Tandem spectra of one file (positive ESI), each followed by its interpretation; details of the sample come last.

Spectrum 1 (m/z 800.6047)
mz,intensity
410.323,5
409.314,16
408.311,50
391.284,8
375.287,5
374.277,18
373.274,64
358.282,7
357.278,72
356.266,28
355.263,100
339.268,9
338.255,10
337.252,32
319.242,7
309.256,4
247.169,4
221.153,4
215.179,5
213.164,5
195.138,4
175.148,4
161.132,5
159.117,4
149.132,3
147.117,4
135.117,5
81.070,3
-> Tentative composition C48H82NO8+. Another ion of the same compound would help confirm this. (p = 0.77). Retention 303 s.
Peaks: 408.311 C24H42NO4+ | 391.284 C24H39O4+ | 375.287 C24H39O3+ | 373.274 C24H37O3+ | 357.278 C24H37O2+ | 355.263 C24H35O2+ | 339.268 C24H35O+ | 337.252 C24H33O+ | 319.242 C24H31+ | 309.256 C23H33+ | 215.179 C16H23+ | 213.164 C16H21+ | 161.132 C12H17+ | 159.117 C12H15+ | 135.117 C10H15+

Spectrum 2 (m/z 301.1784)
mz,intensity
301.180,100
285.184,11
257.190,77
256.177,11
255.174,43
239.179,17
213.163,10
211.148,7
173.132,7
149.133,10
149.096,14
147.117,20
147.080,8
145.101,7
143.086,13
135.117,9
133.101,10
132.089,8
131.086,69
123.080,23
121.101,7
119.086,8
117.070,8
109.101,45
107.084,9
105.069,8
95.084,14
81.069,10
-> Mass differences fit CO2 to 257.190, CH2O2 to 255.174. Ranked ion formulas (unconfirmed): C19H25O3+ (88% of fragment height). If C19H25O3+: assigned ions: 257.190 C18H25O+, 255.174 C18H23O+, 239.179 C18H23+, 213.163 C16H21+, 211.148 C16H19+, 173.132 C13H17+, 149.133 C11H17+, 149.096 C10H13O+, 147.117 C11H15+, 147.080 C10H11O+, 145.101 C11H13+, 143.086 C11H11+, 135.117 C10H15+, 133.101 C10H13+, 131.086 C10H11+, 123.080 C8H11O+, 121.101 C9H13+, 119.086 C9H11+, 117.070 C9H9+, 109.101 C8H13+, 107.084 C8H11+, 81.069 C6H9+. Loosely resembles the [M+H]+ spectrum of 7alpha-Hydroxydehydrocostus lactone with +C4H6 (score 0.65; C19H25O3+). Retention 291 s.

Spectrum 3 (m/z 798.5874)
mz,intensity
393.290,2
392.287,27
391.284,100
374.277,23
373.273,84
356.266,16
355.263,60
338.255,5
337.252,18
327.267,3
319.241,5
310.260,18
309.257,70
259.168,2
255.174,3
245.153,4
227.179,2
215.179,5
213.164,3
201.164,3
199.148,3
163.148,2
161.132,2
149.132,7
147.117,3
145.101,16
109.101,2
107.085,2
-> Tentative composition C48H80NO8+. Another ion of the same compound would help confirm this. (p = 0.83). Retention 289 s.
Peaks: 391.284 C24H39O4+ | 373.273 C24H37O3+ | 355.263 C24H35O2+ | 337.252 C24H33O+ | 319.241 C24H31+ | 309.257 C23H33+ | 215.179 C16H23+ | 149.132 C11H17+ | 145.101 C11H13+

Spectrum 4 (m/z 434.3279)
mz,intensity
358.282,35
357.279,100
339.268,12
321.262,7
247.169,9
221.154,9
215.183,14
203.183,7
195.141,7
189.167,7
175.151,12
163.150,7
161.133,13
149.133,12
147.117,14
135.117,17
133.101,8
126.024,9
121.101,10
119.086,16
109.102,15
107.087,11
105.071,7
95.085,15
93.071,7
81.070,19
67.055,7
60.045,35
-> Tentative composition C26H44NO4+. (p = 0.53). Retention 302 s.
Peaks: 357.279 C24H37O2+ (loss of C2H7NO2) | 339.268 C24H35O+ (loss of C2H9NO3) | 247.169 C16H23O2+ | 221.154 C14H21O2+ | 161.133 C12H17+ | 149.133 C11H17+ | 147.117 C11H15+ | 135.117 C10H15+ | 133.101 C10H13+ | 121.101 C9H13+ | 119.086 C9H11+ | 109.102 C8H13+ | 107.087 C8H11+ | 105.071 C8H9+ | 95.085 C7H11+ | 93.071 C7H9+ | 81.070 C6H9+ | 67.055 C5H7+ | 60.045 C2H6NO+
Structure candidates, most likely first: CC(=O)OC1CCC2(C)C(=CCC3C2CCC2(C)C(C(C)CCC(=O)O)CCC32)C1 as [M+NH4]+ (10%) | CC(=O)NC1CC2CC(O)CCC2(C)C2CCC3(C)C(C(C)CCC(=O)O)CCC3C12 as [M+H]+ (4%) | something else (86%)

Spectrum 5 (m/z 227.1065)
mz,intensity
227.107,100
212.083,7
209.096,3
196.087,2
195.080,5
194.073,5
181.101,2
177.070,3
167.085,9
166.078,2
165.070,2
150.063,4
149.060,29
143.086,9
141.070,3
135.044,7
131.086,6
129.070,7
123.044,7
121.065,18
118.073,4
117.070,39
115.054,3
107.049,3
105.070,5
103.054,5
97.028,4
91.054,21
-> [M+H]+ of C15H14O2; best candidate, uncertain: Pinosylvin methyl ether, COc1cc(O)cc(C=Cc2ccccc2)c1. Class: Stilbenes. (p = 0.65). Retention 294 s.
Peaks: 227.107 C15H15O2+ (precursor) | 212.083 C14H12O2+• | 209.096 C15H13O+ (loss of H2O) | 195.080 C14H11O+ (loss of CH4O) | 194.073 C14H10O+• | 181.101 C14H13+ (loss of CH2O2) | 177.070 C14H9+ (loss of CH6O2) | 167.085 C13H11+ (loss of C2H4O2) | 165.070 C13H9+ (loss of C2H6O2) | 149.060 C9H9O2+ (loss of C6H6) | 143.086 C11H11+ (loss of C4H4O2) | 141.070 C11H9+ (loss of C4H6O2) | 135.044 C8H7O2+ (loss of C7H8) | 131.086 C10H11+ (loss of C5H4O2) | 129.070 C10H9+ (loss of C5H6O2) | 123.044 C7H7O2+ | 121.065 C8H9O+ | 117.070 C9H9+ | 115.054 C9H7+ | 107.049 C7H7O+ | 105.070 C8H9+ | 103.054 C8H7+ | 97.028 C5H5O2+ | 91.054 C7H7+
Structure candidates for C15H14O2 [M+H]+, most likely first: Pinosylvin methyl ether, COc1cc(O)cc(C=Cc2ccccc2)c1 (65%) | C=C1C(OC)=CC(=O)C1C=Cc1ccccc1 (4%) | 5-methoxy-2-[(E)-2-phenylethenyl]phenol, COc1ccc(C=Cc2ccccc2)c(O)c1 (3%) | something else (28%)

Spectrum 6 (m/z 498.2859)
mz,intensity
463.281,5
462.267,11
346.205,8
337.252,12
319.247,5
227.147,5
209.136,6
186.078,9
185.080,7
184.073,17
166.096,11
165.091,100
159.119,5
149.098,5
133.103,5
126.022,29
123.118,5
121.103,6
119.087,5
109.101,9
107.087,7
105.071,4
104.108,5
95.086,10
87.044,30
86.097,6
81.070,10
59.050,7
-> C26H44NO6S+; most likely C26H43NO6S as [M+H]+. No structure assigned. Class: Prenol lipids. (p = 0.83). Retention 296 s.
Peaks: 462.267 C26H40NO4S+ (loss of 2 H2O) | 346.205 C17H32NO4S+ | 337.252 C24H33O+ | 227.147 C13H23OS+ | 209.136 C13H21S+ | 184.073 C9H12O4+• | 165.091 C10H13O2+ | 159.119 C9H19S+ | 126.022 C2H8NO3S+ | 123.118 C9H15+ | 119.087 C9H11+ | 109.101 C8H13+ | 107.087 C8H11+ | 105.071 C8H9+ | 104.108 C5H14NO+ | 95.086 C7H11+ | 87.044 C4H7O2+ | 86.097 C5H12N+ | 81.070 C6H9+ | 59.050 C3H7O+
Structure candidates for C26H43NO6S [M+H]+, most likely first: Cc1c(C)c2c(c(C)c1O)CCC(C)(CCCC(C)CCCC(C)C(=O)NCCS(=O)(=O)O)O2 (in silico) (15%) | something else (85%)

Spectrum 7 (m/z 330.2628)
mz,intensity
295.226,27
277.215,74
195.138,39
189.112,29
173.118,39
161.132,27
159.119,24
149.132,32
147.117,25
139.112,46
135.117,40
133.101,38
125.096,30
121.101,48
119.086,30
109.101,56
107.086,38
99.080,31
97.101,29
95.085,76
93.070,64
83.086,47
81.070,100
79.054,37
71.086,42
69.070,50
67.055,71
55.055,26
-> The ion is C18H36NO4+. A better scan would help confirm this. (p = 0.98). Retention 297 s.
Peaks: 295.226 C18H31O3+ (loss of H2O + NH3) | 277.215 C18H29O2+ (loss of 2 H2O + NH3) | 189.112 C9H17O4+ | 173.118 C9H17O3+ | 161.132 C12H17+ | 149.132 C11H17+ | 147.117 C11H15+ | 139.112 C9H15O+ | 135.117 C10H15+ | 133.101 C10H13+ | 125.096 C8H13O+ | 121.101 C9H13+ | 119.086 C9H11+ | 109.101 C8H13+ | 107.086 C8H11+ | 99.080 C6H11O+ | 97.101 C7H13+ | 95.085 C7H11+ | 93.070 C7H9+ | 83.086 C6H11+ | 81.070 C6H9+ | 79.054 C6H7+ | 71.086 C5H11+ | 69.070 C5H9+ | 67.055 C5H7+ | 55.055 C4H7+

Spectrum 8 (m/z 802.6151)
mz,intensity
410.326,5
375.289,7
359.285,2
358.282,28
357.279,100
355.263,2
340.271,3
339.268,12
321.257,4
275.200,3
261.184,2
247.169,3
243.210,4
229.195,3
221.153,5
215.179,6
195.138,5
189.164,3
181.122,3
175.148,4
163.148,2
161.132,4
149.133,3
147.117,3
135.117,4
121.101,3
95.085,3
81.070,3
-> Tentative composition C48H84NO8+. Another ion of the same compound would help confirm this. (p = 0.85). Retention 300 s.
Peaks: 410.326 C24H44NO4+ | 375.289 C24H39O3+ | 357.279 C24H37O2+ | 339.268 C24H35O+ | 221.153 C14H21O2+ | 215.179 C16H23+ | 195.138 C12H19O2+ | 135.117 C10H15+

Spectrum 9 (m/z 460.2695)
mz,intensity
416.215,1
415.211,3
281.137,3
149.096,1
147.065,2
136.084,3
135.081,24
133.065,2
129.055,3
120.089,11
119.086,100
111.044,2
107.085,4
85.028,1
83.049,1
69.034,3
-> Low-mass fragments fit 119.086 C9H11+. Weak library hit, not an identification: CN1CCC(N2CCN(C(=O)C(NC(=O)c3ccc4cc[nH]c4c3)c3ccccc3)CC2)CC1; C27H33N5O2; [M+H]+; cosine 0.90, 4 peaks. Retention 293 s.

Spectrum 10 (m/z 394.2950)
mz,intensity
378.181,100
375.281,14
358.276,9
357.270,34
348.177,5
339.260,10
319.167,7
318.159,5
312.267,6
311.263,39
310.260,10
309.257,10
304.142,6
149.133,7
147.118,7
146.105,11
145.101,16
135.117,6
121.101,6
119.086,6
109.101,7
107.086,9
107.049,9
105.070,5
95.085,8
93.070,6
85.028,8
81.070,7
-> The ion is C23H40NO4+. A better scan would help confirm this. Some main peaks are unassigned, so the spectrum may be mixed. Retention 291 s.

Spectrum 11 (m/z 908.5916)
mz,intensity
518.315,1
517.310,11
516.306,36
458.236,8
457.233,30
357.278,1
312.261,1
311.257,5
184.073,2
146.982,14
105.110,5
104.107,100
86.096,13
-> Tentative composition C52H82N3O10+. Another ion of the same compound would help confirm this. (p = 0.55). Retention 302 s.
Peaks: 516.306 C28H42N3O6+ | 457.233 C25H33N2O6+ | 311.257 C19H35O3+ | 104.107 C5H14NO+ | 86.096 C5H12N+

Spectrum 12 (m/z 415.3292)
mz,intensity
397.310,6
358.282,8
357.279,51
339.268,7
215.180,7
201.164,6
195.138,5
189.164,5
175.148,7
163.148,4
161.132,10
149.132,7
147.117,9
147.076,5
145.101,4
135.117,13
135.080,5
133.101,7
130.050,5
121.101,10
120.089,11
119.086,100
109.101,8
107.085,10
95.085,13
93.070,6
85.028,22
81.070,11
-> Low-mass fragments fit 161.132 C12H17+, 149.132 C11H17+, 147.117 C11H15+, 135.117 C10H15+, 133.101 C10H13+, 121.101 C9H13+, 119.086 C9H11+, 109.101 C8H13+, 107.085 C8H11+, 95.085 C7H11+, 93.070 C7H9+, 85.028 C4H5O2+, 81.070 C6H9+. Ranked ion formulas (unconfirmed): C26H43N2O2+ (96% of fragment height). Retention 300 s.

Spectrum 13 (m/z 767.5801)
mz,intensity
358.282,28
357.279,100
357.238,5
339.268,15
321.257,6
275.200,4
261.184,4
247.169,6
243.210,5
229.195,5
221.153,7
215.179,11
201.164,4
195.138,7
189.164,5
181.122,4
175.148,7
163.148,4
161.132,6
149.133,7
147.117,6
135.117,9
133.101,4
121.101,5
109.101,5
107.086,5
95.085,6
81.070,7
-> Tentatively CC(CCC(=O)OC1CCC2(C)C(CCC3C2CC(O)C2(C)C(C(C)CCC(=O)O)CCC32)C1)C1CCC2C3CCC4CC(O)CCC4(C)C3CC(O)C12C or a related isomer (C48H78O7, [M+H]+). Class: Steroids and steroid derivatives. (p = 0.52). Retention 302 s.
Peaks: 357.279 C24H37O2+ | 339.268 C24H35O+ | 321.257 C24H33+ | 275.200 C18H27O2+ | 247.169 C16H23O2+ | 243.210 C18H27+ | 229.195 C17H25+ | 221.153 C14H21O2+ | 215.179 C16H23+ | 195.138 C12H19O2+ | 189.164 C14H21+ | 175.148 C13H19+ | 161.132 C12H17+ | 149.133 C11H17+ | 147.117 C11H15+ | 135.117 C10H15+ | 121.101 C9H13+ | 109.101 C8H13+ | 107.086 C8H11+ | 95.085 C7H11+ | 81.070 C6H9+
Structure candidates for C48H78O7 [M+H]+, most likely first: CC(CCC(=O)OC1CCC2(C)C(C1)CC(O)C1C2CCC2(C)C(C(C)CCC(=O)O)CCC12)C1CCC2C3C(O)CC4CC(O)CCC4(C)C3CCC12C (12%) | CC(CCC(=O)OC1CCC2(C)C(CCC3C2CC(O)C2(C)C(C(C)CCC(=O)O)CCC32)C1)C1CCC2C3CCC4CC(O)CCC4(C)C3CC(O)C12C (8%) | CC(CCC(=O)O)C1CCC2C3C(O)CC4CC(OC(=O)CCC(C)C5CCC6C7CCC8CC(O)CCC8(C)C7CC(O)C56C)CCC4(C)C3CCC12C (3%) | CC(CCC(=O)OC1CCC2(C)C(C1)CC(O)C1C2CCC2(C)C(C(C)CCC(=O)O)CCC12)C1CCC2C3CC(O)C4CC(O)CCC4(C)C3CCC12C (3%) | CC(CCC(=O)OC1CC2CC(O)CCC2(C)C2CCC3(C)C(C(C)CCC(=O)O)CCC3C12)C1CCC2C3C(O)CC4CC(O)CCC4(C)C3CCC12C (3%) | something else (71%)

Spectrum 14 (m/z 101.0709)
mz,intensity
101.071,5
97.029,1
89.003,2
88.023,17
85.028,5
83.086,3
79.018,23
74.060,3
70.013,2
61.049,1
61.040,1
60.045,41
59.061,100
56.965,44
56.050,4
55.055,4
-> Tentative composition C4H9N2O+. A better scan would help confirm this. (p = 0.86). Retention 299 s.
Peaks: 101.071 C4H9N2O+ (precursor) | 60.045 C2H6NO+ (loss of C2H3N) | 59.061 C2H7N2+ (loss of C2H2O)

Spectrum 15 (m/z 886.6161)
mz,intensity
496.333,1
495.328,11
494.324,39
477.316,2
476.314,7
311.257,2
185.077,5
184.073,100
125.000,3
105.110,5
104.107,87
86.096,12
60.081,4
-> Low-mass fragments fit 104.107 C5H14NO+, 86.096 C5H12N+. Commonly read as 104.107 (choline), though other structures fit. Retention 302 s.

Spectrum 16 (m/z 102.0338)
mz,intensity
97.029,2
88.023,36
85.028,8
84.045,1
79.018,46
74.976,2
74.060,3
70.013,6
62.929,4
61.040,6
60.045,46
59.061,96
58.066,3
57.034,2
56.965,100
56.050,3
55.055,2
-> Unknown. Retention 295 s.

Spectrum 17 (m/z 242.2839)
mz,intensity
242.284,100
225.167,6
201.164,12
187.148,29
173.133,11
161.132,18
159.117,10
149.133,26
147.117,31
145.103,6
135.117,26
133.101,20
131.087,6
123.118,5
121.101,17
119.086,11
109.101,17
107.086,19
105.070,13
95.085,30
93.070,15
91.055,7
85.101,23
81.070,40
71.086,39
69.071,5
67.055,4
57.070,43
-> The ion is C16H36N+. A better scan would help confirm this. Retention 299 s.

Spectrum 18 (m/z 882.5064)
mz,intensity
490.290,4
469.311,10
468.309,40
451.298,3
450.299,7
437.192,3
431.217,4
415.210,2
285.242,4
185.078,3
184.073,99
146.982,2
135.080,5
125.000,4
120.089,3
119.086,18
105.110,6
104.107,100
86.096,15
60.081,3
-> Low-mass fragments fit 119.086 C9H11+, 104.107 C5H14NO+, 86.096 C5H12N+. Commonly read as 104.107 (choline), though other structures fit. Retention 296 s.

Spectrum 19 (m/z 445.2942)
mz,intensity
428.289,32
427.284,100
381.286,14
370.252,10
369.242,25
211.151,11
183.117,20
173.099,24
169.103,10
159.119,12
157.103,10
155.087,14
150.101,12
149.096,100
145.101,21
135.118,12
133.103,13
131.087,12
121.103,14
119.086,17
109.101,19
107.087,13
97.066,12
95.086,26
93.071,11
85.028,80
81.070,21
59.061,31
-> Tentative composition C27H41O5+. (p = 0.70). Retention 291 s.
Peaks: 427.284 C27H39O4+ (loss of H2O) | 370.252 C24H34O3+• | 369.242 C24H33O3+ (loss of C3H8O2) | 183.117 C14H15+ | 149.096 C10H13O+ | 145.101 C11H13+ | 119.086 C9H11+ | 109.101 C8H13+ | 107.087 C8H11+ | 97.066 C6H9O+ | 95.086 C7H11+ | 93.071 C7H9+ | 85.028 C4H5O2+ | 81.070 C6H9+

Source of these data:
Sample origin: Mus musculus
Mass spectrometer: Q-Exactive
Preparation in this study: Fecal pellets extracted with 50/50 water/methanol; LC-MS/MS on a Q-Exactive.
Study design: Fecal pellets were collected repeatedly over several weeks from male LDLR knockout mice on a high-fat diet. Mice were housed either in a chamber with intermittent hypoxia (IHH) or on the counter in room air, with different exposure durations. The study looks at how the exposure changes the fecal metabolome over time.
Material: feces
Treatment: room air control
Dose: 6 weeks
Genotype: LDLR knockout
Time: collection 10
Cage: 8
Extract: 50/50 water/methanol
Latitude and longitude as deposited: 32.84 N, 117.26 W
Setting: On counter
Medium: high-fat diet
Dataset: Mouse Fecal Metabolites
MassIVE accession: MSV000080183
